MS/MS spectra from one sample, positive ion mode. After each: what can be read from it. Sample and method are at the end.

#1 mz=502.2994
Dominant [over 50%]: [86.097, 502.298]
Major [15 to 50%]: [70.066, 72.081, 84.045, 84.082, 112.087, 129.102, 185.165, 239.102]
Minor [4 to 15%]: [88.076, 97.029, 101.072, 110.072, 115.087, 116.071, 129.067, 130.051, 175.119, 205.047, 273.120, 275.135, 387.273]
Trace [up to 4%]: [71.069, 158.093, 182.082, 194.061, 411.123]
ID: Low-mass fragments fit 86.097 C5H12N+, 72.081 C4H10N+, 70.066 C4H8N+. Retention time: 1.8 min.

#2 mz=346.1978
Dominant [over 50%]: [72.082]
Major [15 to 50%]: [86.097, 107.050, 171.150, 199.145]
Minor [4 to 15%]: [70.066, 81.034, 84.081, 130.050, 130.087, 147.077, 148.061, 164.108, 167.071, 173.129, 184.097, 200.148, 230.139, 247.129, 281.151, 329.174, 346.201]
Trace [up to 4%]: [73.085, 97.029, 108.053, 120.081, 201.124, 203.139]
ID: Tentatively Val-Val-Glu, CC(C)C(N)C(=O)NC(C(=O)NC(CCC(=O)O)C(=O)O)C(C)C or a related isomer (C15H27N3O6, [M+H]+). (p = 0.51). Retention time: 1.8 min.
Possible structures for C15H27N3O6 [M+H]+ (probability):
  Val-Val-Glu, CC(C)C(N)C(=O)NC(C(=O)NC(CCC(=O)O)C(=O)O)C(C)C 0.19
  Val-Glu-Val, CC(C)C(N)C(=O)NC(CCC(=O)O)C(=O)NC(C(=O)O)C(C)C 0.05
  none of these 0.76

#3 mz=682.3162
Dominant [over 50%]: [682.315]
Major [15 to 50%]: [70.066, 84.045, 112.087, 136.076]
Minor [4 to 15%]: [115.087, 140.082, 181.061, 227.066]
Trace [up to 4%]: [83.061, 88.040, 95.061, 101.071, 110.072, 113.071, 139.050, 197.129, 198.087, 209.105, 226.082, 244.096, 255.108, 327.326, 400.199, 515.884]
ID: Low-mass fragments fit 112.087 C5H10N3+, 84.045 C4H6NO+, 70.066 C4H8N+. Retention time: 1.9 min.

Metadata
Organism or sample type: Cyrtopodium glutiniferum
Acquired on: Q Exactive Plus
Preparation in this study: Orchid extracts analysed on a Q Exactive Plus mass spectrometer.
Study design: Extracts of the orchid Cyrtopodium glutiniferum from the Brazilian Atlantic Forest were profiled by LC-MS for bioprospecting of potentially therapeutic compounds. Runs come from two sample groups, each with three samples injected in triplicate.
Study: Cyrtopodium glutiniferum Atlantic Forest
